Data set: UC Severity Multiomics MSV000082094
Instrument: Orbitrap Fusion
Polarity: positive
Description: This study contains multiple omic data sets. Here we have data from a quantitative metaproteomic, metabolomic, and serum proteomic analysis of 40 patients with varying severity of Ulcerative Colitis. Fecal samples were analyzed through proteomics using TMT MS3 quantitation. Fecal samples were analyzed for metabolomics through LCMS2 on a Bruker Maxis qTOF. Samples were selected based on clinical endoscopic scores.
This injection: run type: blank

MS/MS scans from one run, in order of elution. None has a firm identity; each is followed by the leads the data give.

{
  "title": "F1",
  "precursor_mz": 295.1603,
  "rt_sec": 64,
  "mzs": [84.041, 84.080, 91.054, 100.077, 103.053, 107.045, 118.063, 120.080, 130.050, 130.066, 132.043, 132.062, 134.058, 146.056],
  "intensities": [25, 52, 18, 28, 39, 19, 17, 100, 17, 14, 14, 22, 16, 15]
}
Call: Small ions: 130.066 C9H8N+, 130.050 C5H8NO3+, 91.054 C7H7+, 84.080 C5H10N+. Possible markers: 91.054 (benzyl or tropylium), 84.080 (lysine or pipecolate immonium).

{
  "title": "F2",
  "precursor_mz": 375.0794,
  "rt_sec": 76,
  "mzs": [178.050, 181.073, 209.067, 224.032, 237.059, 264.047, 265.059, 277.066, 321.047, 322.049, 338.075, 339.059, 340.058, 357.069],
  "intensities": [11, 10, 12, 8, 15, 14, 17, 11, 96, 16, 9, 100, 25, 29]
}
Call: Best ion formula, uncertain: C17H15N2O8+.
Peak formulas, by exact mass: 178.050 C9H8NO3+; 209.067 C10H11NO4+•; 265.059 C15H9N2O3+; 321.047 C14H11NO8+•; 339.059 C17H11N2O6+ (loss of 2 H2O); 357.069 C17H13N2O7+ (loss of H2O)

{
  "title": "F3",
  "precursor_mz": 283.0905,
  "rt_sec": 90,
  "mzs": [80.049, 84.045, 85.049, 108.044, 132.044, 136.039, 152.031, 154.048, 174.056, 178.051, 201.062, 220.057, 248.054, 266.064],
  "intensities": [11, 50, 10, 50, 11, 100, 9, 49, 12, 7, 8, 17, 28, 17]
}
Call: Tentatively NC(CCC(=O)Nc1ccc(O)c(C(=O)O)c1)C(=O)O (C12H14N2O6, [M+H]+). Class: Carboxylic acids and derivatives.
Peak formulas, by exact mass: 80.049 C5H6N+; 84.045 C4H6NO+; 108.044 C6H6NO+; 132.044 C8H6NO+; 136.039 C7H6NO2+; 154.048 C7H8NO3+; 248.054 C12H10NO5+ (loss of H2O + NH3); 266.064 C12H12NO6+ (loss of NH3)
Candidates for C12H14N2O6 [M+H]+, with the chance of each: NC(CCC(=O)Nc1ccc(O)c(C(=O)O)c1)C(=O)O 50%; Nc1ccc(O)c(C(=O)O)c1C(=O)CCC(N)C(=O)O 4%; something else 46%

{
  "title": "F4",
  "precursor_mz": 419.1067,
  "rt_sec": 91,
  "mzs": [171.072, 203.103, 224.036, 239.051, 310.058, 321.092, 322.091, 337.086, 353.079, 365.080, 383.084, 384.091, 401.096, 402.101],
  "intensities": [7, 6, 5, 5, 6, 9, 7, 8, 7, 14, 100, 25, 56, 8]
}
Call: Best ion formula, uncertain: C19H19N2O9+.
Peak formulas, by exact mass: 239.051 C6H11N2O8+; 322.091 C15H16NO7+ (loss of C4H3NO2); 383.084 C19H15N2O7+ (loss of 2 H2O); 384.091 C19H16N2O7+•; 401.096 C19H17N2O8+ (loss of H2O)

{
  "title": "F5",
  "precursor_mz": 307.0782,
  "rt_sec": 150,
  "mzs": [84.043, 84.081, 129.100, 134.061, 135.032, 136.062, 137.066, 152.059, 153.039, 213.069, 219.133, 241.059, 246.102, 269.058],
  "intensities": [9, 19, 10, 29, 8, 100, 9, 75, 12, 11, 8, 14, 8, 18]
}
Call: Small ions: 84.081 C5H10N+. Possible markers: 84.081 (lysine or pipecolate immonium).

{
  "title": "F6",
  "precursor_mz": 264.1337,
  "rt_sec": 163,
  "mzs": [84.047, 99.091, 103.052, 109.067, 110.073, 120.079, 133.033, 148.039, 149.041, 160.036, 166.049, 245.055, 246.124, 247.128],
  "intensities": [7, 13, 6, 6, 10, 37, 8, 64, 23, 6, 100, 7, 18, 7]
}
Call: Best ion formula, uncertain: C13H18N3O3+.
Peak formulas, by exact mass: 99.091 C5H11N2+; 120.079 C8H10N+; 148.039 C8H6NO2+; 166.049 C8H8NO3+ (loss of C5H10N2); 246.124 C13H16N3O2+ (loss of H2O)

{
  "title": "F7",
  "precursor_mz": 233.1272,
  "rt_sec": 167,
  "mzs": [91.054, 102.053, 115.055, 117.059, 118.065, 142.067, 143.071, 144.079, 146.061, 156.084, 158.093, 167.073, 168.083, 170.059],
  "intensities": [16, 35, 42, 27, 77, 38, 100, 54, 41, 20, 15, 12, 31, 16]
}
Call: The ion is C13H17N2O2+. A better scan would help confirm this.

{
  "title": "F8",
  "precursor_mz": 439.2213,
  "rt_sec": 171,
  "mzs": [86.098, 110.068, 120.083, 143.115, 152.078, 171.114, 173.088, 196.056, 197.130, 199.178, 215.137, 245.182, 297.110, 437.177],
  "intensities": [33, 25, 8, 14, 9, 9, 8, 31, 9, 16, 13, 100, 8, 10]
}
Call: Unknown.

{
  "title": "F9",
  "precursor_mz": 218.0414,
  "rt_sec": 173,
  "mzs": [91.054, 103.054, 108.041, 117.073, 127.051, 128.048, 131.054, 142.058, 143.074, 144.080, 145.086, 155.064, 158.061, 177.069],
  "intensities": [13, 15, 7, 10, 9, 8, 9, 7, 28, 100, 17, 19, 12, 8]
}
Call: The ion is C9H9NNaO4+. Another ion of the same compound would help confirm this. Much of the strong signal is not assigned to this ion.

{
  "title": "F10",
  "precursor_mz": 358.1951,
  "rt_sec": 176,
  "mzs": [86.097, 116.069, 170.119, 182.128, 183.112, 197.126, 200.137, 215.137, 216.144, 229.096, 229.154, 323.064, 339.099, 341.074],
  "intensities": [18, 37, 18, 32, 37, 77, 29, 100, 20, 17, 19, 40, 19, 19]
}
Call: Best ion formula, uncertain: C16H28N3O6+.
Peak formulas, by exact mass: 86.097 C5H12N+; 182.128 C9H16N3O+; 183.112 C9H15N2O2+; 197.126 C10H17N2O2+; 215.137 C10H19N2O3+; 229.096 C13H13N2O2+; 229.154 C11H21N2O3+
Candidates for C16H27N3O6 [M+H]+, with the chance of each: Glu-Ile-Pro, CCC(C)C(NC(=O)C(N)CCC(=O)O)C(=O)N1CCCC1C(=O)O 10%; Ile-Glu-Pro, CCC(C)C(N)C(=O)NC(CCC(=O)O)C(=O)N1CCCC1C(=O)O 7%; Glu-Leu-Pro, CC(C)CC(NC(=O)C(N)CCC(=O)O)C(=O)N1CCCC1C(=O)O 5%; something else 78%

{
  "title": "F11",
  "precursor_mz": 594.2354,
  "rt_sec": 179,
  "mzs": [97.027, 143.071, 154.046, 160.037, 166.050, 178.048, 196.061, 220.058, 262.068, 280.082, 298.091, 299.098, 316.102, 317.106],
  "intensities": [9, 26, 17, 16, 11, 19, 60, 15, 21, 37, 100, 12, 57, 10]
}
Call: Likely formula C25H39NO15 ([M+H]+, ion C25H40NO15+). Class: Benzene and substituted derivatives.
Peak formulas, by exact mass: 97.027 C5H5O2+; 143.071 C7H11O3+; 166.050 C8H8NO3+; 196.061 C9H10NO4+; 220.058 C11H10NO4+; 262.068 C13H12NO5+; 280.082 C13H14NO6+; 298.091 C13H16NO7+; 316.102 C13H18NO8+

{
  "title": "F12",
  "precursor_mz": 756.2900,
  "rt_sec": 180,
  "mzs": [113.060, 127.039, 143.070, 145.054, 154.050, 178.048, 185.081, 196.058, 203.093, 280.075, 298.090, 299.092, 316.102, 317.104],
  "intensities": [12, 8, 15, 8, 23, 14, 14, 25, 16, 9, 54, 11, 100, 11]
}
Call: Small ions: 154.050 C7H8NO3+.

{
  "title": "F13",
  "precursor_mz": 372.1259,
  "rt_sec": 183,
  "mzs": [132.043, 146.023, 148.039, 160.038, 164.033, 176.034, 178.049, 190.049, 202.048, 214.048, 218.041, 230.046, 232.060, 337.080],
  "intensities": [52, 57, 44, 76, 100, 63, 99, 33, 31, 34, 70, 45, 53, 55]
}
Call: Best ion formula, uncertain: C16H22NO9+.
Peak formulas, by exact mass: 132.043 C8H6NO+; 148.039 C8H6NO2+; 160.038 C9H6NO2+; 164.033 C8H6NO3+; 176.034 C9H6NO3+; 178.049 C9H8NO3+; 190.049 C10H8NO3+; 202.048 C11H8NO3+; 218.041 C8H10O7+•

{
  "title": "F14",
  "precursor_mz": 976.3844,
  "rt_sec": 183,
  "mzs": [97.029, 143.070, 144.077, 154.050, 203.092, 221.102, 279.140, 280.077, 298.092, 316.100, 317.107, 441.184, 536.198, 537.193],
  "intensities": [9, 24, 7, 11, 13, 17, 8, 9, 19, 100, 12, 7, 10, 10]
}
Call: Small ions: 154.050 C7H8NO3+, 97.029 C5H5O2+.

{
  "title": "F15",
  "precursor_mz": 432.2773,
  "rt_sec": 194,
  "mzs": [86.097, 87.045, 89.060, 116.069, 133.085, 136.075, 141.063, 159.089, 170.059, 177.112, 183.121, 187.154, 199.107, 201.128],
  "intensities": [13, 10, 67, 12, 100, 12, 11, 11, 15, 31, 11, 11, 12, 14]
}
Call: Likely Nonaethylene glycol, OCCOCCOCCOCCOCCOCCOCCOCCOCCO (C18H38O10, [M+NH4]+). Class: Organooxygen compounds. A better scan would help confirm this.
Peak formulas, by exact mass: 87.045 C4H7O2+; 89.060 C4H9O2+ from *CCOCCO; 133.085 C6H13O3+ from *CCOCCOCCO; 170.059 C11H8NO+; 177.112 C8H17O4+ from *CCOCCOCCOCCO; 201.128 C14H17O+
Candidates for C18H38O10 [M+NH4]+, with the chance of each: Nonaethylene glycol, OCCOCCOCCOCCOCCOCCOCCOCCOCCO 77%; something else 23%

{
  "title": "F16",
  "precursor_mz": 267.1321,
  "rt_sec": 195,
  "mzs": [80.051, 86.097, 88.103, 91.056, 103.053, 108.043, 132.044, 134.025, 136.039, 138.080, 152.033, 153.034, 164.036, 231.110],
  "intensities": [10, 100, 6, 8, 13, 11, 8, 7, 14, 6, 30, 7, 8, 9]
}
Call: Best ion formula, uncertain: C13H19N2O4+.
Peak formulas, by exact mass: 86.097 C5H12N+; 103.053 C8H7+; 108.043 C6H6NO+; 132.044 C8H6NO+; 136.039 C7H6NO2+; 152.033 C7H6NO3+; 231.110 C13H15N2O2+ (loss of 2 H2O)

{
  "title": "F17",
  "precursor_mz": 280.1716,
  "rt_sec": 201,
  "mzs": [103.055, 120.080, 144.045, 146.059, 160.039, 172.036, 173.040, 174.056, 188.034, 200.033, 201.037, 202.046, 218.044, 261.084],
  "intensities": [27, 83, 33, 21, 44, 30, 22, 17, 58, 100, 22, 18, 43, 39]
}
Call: No confident match or formula.

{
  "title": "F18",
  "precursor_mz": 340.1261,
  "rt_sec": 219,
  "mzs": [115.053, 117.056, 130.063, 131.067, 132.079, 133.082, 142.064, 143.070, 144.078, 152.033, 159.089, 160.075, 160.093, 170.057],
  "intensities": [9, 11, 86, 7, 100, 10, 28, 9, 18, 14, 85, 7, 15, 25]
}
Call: Likely formula C18H17N3O4 ([M+H]+, ion C18H18N3O4+).

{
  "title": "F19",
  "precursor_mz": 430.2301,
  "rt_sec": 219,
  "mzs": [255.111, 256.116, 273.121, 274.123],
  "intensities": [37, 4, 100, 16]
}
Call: Likely formula C23H31N3O5 ([M+H]+, ion C23H32N3O5+).
Peak formulas, by exact mass: 255.111 C15H15N2O2+; 273.121 C15H17N2O3+

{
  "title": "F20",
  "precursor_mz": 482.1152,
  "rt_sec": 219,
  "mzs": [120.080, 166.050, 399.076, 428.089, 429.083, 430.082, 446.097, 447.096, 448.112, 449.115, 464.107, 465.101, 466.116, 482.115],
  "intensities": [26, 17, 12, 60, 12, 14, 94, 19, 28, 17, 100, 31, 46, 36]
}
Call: Tentative formulas, best first: C20H21FN3O10+ 0.23. Mass differences fit H2O to 464.107, 2 H2O to 446.097. Small ions: 120.080 C8H10N+. Possible markers: 120.080 (phenylalanine immonium).

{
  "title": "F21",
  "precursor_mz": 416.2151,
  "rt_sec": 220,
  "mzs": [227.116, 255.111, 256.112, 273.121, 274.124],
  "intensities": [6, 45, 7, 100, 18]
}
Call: Best ion formula, uncertain: C22H30N3O5+.
Peak formulas, by exact mass: 227.116 C14H15N2O+; 255.111 C15H15N2O2+; 273.121 C15H17N2O3+

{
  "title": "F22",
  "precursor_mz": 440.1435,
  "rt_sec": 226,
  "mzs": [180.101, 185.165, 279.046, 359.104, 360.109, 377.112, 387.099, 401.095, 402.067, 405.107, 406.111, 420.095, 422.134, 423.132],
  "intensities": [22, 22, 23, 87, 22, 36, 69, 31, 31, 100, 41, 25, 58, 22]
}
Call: Best ion formula, uncertain: C22H22N3O7+. A better scan would help confirm this.
Peak formulas, by exact mass: 180.101 C10H14NO2+; 279.046 C11H9N3O6+•; 359.104 C21H15N2O4+ (loss of CH7NO3); 377.112 C21H17N2O5+ (loss of CH5NO2); 405.107 C22H17N2O6+ (loss of H2O + NH3); 422.134 C22H20N3O6+ (loss of H2O)

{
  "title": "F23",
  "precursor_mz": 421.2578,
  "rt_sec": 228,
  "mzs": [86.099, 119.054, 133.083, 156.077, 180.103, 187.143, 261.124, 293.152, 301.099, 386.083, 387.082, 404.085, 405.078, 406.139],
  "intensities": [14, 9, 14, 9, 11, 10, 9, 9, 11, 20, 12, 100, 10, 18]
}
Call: No annotation.

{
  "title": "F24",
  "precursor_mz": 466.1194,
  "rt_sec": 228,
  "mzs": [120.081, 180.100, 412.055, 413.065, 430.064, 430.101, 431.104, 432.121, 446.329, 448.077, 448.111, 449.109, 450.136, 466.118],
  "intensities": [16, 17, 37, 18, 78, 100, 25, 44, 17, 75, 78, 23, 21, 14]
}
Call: Mass differences fit H2O to 448.111, 2 H2O to 430.101. Small ions: 120.081 C8H10N+. Possible markers: 120.081 (phenylalanine immonium).

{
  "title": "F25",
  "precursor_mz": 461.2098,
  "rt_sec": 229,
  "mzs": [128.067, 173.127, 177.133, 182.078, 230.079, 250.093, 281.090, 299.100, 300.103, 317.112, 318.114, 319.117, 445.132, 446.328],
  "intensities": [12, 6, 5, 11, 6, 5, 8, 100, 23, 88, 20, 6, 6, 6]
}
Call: Best ion formula, uncertain: C23H30N3O7+. What was isolated is the M+1 isotope of that ion.

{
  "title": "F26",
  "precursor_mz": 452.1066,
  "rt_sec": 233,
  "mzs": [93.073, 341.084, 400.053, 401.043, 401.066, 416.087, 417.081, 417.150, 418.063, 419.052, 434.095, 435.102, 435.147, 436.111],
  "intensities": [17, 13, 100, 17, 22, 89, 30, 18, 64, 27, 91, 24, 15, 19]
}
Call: Tentative formulas, best first: C22H18N3O8+ 0.32. Mass differences fit H2O to 434.095, 2 H2O to 416.087.

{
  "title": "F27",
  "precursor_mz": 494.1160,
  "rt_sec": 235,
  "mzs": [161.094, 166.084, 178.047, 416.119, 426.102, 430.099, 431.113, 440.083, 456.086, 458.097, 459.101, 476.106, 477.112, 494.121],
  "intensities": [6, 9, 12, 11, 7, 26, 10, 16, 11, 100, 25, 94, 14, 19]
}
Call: Tentative formulas, best first: C24H20N3O9+ 0.26. Mass differences fit H2O to 476.106, 2 H2O to 458.097, CH2O2 + H2O to 430.099.

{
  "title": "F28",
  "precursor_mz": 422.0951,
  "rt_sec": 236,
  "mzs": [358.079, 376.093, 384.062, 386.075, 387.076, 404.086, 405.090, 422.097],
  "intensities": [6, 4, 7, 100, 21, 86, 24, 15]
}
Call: Best ion formula, uncertain: C21H16N3O7+.
Peak formulas, by exact mass: 358.079 C20H12N3O4+ (loss of CH2O2 + H2O); 376.093 C20H14N3O5+ (loss of CH2O2); 386.075 C21H12N3O5+ (loss of 2 H2O); 404.086 C21H14N3O6+ (loss of H2O); 422.097 C21H16N3O7+ (precursor)

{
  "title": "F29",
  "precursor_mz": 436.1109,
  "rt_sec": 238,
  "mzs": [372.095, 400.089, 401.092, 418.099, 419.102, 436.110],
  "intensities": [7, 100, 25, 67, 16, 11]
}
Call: Mass differences fit H2O to 418.099, 2 H2O to 400.089.
